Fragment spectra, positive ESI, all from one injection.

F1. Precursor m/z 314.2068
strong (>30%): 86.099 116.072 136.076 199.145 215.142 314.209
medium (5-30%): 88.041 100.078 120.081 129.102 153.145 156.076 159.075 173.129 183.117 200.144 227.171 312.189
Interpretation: Ion formula probably C15H28N3O4+. Class: Carboxylic acids and derivatives. Confidence 0.59. RT = 2.3 min

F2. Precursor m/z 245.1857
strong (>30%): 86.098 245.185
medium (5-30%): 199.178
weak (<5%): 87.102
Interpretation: The ion is C12H25N2O3+. A better scan would help confirm this. RT = 2.3 min

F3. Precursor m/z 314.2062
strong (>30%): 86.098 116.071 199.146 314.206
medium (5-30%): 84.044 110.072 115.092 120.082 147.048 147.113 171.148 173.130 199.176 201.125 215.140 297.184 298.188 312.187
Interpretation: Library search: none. No formula scored well. Fragments with one fitting formula: 147.113 C6H15N2O2+, 116.071 C5H10NO2+, 84.044 C4H6NO+. RT = 2.3 min

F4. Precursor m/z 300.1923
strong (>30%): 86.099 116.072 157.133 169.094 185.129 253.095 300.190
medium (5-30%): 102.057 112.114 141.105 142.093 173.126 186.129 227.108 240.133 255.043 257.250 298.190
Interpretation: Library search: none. No formula scored well. Fragments with one fitting formula: 116.072 C5H10NO2+. RT = 2.3 min

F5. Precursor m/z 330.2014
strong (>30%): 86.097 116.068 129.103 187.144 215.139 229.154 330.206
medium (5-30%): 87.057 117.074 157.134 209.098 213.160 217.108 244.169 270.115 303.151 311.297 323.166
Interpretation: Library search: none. No formula scored well. Fragments with one fitting formula: 157.134 C8H17N2O+, 129.103 C6H13N2O+, 86.097 C5H12N+. Often a marker: 86.097 (leucine or isoleucine immonium); isomers are possible. RT = 2.3 min

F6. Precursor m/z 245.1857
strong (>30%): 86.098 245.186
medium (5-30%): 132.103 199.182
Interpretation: The ion is C12H25N2O3+. A better scan would help confirm this. Much of the strong signal is not assigned to this ion. RT = 2.3 min

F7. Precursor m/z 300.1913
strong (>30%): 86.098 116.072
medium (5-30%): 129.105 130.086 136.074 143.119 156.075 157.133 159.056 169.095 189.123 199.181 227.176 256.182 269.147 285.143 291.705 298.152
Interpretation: Ion C14H26N3O4+, likely [M+H]+ of C14H25N3O4; structure open. Much of the strong signal is not assigned to this ion. RT = 2.3 min

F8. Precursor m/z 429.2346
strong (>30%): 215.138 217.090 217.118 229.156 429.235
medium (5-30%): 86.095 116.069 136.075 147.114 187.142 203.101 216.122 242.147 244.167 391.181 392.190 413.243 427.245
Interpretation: The ion is C19H33N4O7+. A better scan would help confirm this. RT = 2.3 min

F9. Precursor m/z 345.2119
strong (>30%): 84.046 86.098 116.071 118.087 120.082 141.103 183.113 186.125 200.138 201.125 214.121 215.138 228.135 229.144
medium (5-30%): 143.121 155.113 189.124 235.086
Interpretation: Ion C15H29N4O5+, likely [M+H]+ of C15H28N4O5; structure open. RT = 2.3 min

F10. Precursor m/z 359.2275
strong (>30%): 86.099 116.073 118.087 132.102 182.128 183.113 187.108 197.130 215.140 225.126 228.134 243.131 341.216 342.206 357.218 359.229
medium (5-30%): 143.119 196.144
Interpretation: The ion is C16H31N4O5+. A better scan would help confirm this. RT = 2.3 min

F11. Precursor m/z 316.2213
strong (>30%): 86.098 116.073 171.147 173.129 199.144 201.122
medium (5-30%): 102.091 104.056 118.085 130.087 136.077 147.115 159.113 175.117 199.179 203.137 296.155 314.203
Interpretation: Ion formula probably C15H30N3O4+. A better scan would help confirm this. RT = 2.3 min

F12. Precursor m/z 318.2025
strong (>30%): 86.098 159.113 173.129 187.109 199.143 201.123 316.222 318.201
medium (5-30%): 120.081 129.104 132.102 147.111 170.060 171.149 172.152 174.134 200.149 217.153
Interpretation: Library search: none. Candidate ion formulas, none certain: C14H28N3O5+ (score 0.10, explains 49%). Fragments with one fitting formula: 173.129 C8H17N2O2+, 171.149 C9H19N2O+, 159.113 C7H15N2O2+, 132.102 C6H14NO2+. RT = 2.3 min

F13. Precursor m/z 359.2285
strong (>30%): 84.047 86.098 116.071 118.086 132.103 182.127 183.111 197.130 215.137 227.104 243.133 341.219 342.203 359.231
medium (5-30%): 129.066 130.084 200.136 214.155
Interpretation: The ion is C16H31N4O5+. A better scan would help confirm this. RT = 2.3 min

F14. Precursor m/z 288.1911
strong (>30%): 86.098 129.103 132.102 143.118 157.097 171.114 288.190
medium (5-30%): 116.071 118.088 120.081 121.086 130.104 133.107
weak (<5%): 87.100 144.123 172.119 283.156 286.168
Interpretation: Ion C13H26N3O4+, likely [M+H]+ of C13H25N3O4; structure open. A better scan would help confirm this. Confidence 0.75. RT = 2.3 min.
Candidates for C13H25N3O4 [M+H]+, with the chance of each: 0.10 Ile-Gly-Val, CCC(C)C(N)C(=O)NCC(=O)NC(C(=O)O)C(C)C; 0.06 Gly-Ile-Val, CCC(C)C(NC(=O)CN)C(=O)NC(C(=O)O)C(C)C; 0.04 Gly-Leu-Val, CC(C)CC(NC(=O)CN)C(=O)NC(C(=O)O)C(C)C; 0.04 Leu-Gly-Val, CC(C)CC(N)C(=O)NCC(=O)NC(C(=O)O)C(C)C; 0.76 not listed

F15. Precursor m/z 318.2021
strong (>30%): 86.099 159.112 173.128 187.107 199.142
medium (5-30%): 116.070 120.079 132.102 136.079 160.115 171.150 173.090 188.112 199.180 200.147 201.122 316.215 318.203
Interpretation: The ion is C14H28N3O5+. A better scan would help confirm this. RT = 2.3 min

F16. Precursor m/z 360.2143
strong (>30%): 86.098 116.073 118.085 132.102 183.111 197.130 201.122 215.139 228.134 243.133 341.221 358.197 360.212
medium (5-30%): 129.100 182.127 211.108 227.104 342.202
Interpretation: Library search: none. No formula scored well. RT = 2.4 min

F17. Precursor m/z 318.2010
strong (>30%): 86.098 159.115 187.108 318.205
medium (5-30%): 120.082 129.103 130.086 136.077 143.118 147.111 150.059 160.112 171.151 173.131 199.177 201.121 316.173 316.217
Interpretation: The ion is C14H28N3O5+. A better scan would help confirm this. RT = 2.4 min

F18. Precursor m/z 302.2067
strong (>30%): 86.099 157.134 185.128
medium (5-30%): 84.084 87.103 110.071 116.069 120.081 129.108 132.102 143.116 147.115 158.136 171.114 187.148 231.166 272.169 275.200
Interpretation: Ion C14H28N3O4+, likely [M+H]+ of C14H27N3O4; structure open. A better scan would help confirm this. Confidence 0.93. RT = 2.4 min.
Candidates for C14H27N3O4 [M+H]+, with the chance of each: 0.16 Ala-Leu-Val, CC(C)CC(NC(=O)C(C)N)C(=O)NC(C(=O)O)C(C)C; 0.08 Ala-Ile-Val, CCC(C)C(NC(=O)C(C)N)C(=O)NC(C(=O)O)C(C)C; 0.03 Ala-Val-Leu, CC(C)CC(NC(=O)C(NC(=O)C(C)N)C(C)C)C(=O)O; 0.73 not listed

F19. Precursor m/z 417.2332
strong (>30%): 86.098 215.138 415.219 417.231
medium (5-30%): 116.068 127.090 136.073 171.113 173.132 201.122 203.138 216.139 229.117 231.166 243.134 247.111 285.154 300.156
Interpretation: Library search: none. No formula scored well. Fragments with one fitting formula: 171.113 C8H15N2O2+. RT = 2.4 min

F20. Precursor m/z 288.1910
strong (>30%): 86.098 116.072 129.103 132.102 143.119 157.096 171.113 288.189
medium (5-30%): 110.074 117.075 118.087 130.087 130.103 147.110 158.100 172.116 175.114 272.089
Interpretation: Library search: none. No formula scored well. Fragments with one fitting formula: 171.113 C8H15N2O2+, 130.087 C6H12NO2+, 118.087 C5H12NO2+, 116.072 C5H10NO2+. RT = 2.4 min

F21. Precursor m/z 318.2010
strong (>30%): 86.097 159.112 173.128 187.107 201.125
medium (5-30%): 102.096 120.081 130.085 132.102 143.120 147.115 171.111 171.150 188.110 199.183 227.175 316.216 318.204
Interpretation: Ion C14H28N3O5+, likely [M+H]+ of C14H27N3O5; structure open. A better scan would help confirm this. Confidence 0.74. RT = 2.4 min.
Candidates for C14H27N3O5 [M+H]+, with the chance of each: 0.11 Leu-Ser-Val, CC(C)CC(N)C(=O)NC(CO)C(=O)NC(C(=O)O)C(C)C; 0.09 Ser-Val-Ile, CCC(C)C(NC(=O)C(NC(=O)C(N)CO)C(C)C)C(=O)O; 0.06 Ile-Ser-Val, CCC(C)C(N)C(=O)NC(CO)C(=O)NC(C(=O)O)C(C)C; 0.06 Ser-Ile-Val, CCC(C)C(NC(=O)C(N)CO)C(=O)NC(C(=O)O)C(C)C; 0.05 Val-Ser-Ile, CCC(C)C(NC(=O)C(CO)NC(=O)C(N)C(C)C)C(=O)O; 0.63 not listed

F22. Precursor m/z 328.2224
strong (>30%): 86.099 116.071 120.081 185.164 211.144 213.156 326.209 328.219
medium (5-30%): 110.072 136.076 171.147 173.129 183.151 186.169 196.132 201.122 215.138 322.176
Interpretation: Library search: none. No formula scored well. Fragments with one fitting formula: 173.129 C8H17N2O2+, 120.081 C8H10N+, 116.071 C5H10NO2+. Often a marker: 120.081 (phenylalanine immonium); isomers are possible. RT = 2.4 min

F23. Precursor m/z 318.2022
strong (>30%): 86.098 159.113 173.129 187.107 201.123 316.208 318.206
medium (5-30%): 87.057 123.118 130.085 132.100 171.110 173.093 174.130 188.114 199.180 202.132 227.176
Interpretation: Ion C14H28N3O5+, likely [M+H]+ of C14H27N3O5; structure open. A better scan would help confirm this. Confidence 0.74. RT = 2.4 min.
Candidates for C14H27N3O5 [M+H]+, with the chance of each: 0.11 Leu-Ser-Val, CC(C)CC(N)C(=O)NC(CO)C(=O)NC(C(=O)O)C(C)C; 0.09 Ser-Val-Ile, CCC(C)C(NC(=O)C(NC(=O)C(N)CO)C(C)C)C(=O)O; 0.06 Ile-Ser-Val, CCC(C)C(N)C(=O)NC(CO)C(=O)NC(C(=O)O)C(C)C; 0.06 Ser-Ile-Val, CCC(C)C(NC(=O)C(N)CO)C(=O)NC(C(=O)O)C(C)C; 0.05 Val-Ser-Ile, CCC(C)C(NC(=O)C(CO)NC(=O)C(N)C(C)C)C(=O)O; 0.63 not listed

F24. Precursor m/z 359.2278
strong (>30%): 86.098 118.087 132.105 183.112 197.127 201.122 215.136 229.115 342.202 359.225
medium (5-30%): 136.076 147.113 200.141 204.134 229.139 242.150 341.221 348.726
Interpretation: The ion is C16H31N4O5+. A better scan would help confirm this. RT = 2.4 min

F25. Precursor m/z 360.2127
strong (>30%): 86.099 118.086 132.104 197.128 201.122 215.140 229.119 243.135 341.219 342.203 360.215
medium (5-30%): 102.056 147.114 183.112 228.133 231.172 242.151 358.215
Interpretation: Ion C16H30N3O6+, likely [M+H]+ of C16H29N3O6; structure open. RT = 2.4 min

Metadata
Organism or sample type: Mus musculus
Instrument: maXis
Preparation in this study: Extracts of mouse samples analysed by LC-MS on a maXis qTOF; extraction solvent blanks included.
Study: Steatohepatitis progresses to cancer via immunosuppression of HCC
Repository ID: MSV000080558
